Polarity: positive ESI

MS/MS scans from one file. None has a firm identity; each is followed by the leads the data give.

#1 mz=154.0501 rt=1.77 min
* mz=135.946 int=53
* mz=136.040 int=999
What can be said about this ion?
Composition C7H8NO3+; not identified further. Estimated probability 0.99.
Fragment ions: 136.040 = C7H6NO2+ (loss of H2O)

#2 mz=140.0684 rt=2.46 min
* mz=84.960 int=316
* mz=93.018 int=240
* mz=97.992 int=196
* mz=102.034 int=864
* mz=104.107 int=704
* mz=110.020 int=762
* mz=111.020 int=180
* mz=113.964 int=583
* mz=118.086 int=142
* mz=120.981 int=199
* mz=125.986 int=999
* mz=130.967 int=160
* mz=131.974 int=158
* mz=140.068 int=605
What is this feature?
No formula scored well. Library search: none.

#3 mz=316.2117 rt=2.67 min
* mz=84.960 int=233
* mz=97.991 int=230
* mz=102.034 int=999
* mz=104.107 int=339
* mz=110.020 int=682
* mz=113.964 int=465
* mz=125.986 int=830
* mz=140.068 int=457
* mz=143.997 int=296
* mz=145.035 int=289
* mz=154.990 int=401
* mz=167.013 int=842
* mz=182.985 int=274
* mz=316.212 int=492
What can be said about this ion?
No formula scored well. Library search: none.

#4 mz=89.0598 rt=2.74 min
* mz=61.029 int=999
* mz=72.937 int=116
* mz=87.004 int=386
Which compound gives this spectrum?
C4H9O2+; most likely C4H8O2 as [M+H]+. No structure assigned. Estimated probability 0.73.
Structure candidates for C4H8O2 [M+H]+, most likely first: Ethyl acetate, CCOC(C)=O 0.41 | 2-methyloxetan-2-ol, CC1(O)CCO1 0.05 | 2-methoxy-3-methyloxirane, COC1OC1C 0.04 | something else 0.50
Fragment ions: 61.029 = C2H5O2+ (loss of C2H4)

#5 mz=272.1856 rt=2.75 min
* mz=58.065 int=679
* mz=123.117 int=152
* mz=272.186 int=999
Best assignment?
C14H26NO4+; most likely C14H25NO4 as [M+H]+. No structure assigned. Estimated probability 0.73.
Fragment ions: 272.186 = C14H26NO4+ (precursor) | 123.117 = C9H15+ | 58.065 = C3H8N+

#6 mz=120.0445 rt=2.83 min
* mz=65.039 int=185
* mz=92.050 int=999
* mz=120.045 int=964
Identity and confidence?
C7H6NO+; most likely C7H5NO as [M+H]+. No structure assigned. Estimated probability 0.86.
Structure candidates for C7H5NO [M+H]+, most likely first: Anthranil, c1ccc2nocc2c1 0.30 | something else 0.70
Fragment ions: 120.045 = C7H6NO+ (precursor) | 92.050 = C6H6N+ (loss of CO) | 65.039 = C5H5+ (loss of C2HNO)

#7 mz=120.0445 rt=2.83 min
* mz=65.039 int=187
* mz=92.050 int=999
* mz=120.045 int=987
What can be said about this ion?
C7H6NO+; most likely C7H5NO as [M+H]+. No structure assigned. Estimated probability 0.86.
Structure candidates for C7H5NO [M+H]+, most likely first: Anthranil, c1ccc2nocc2c1 0.30 | something else 0.70
Fragment ions: 120.045 = C7H6NO+ (precursor) | 92.050 = C6H6N+ (loss of CO) | 65.039 = C5H5+ (loss of C2HNO)

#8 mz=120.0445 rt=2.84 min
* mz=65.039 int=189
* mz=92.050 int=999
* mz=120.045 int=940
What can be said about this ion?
C7H6NO+; most likely C7H5NO as [M+H]+. No structure assigned. Estimated probability 0.86.
Structure candidates for C7H5NO [M+H]+, most likely first: Anthranil, c1ccc2nocc2c1 0.30 | something else 0.70
Fragment ions: 120.045 = C7H6NO+ (precursor) | 92.050 = C6H6N+ (loss of CO) | 65.039 = C5H5+ (loss of C2HNO)
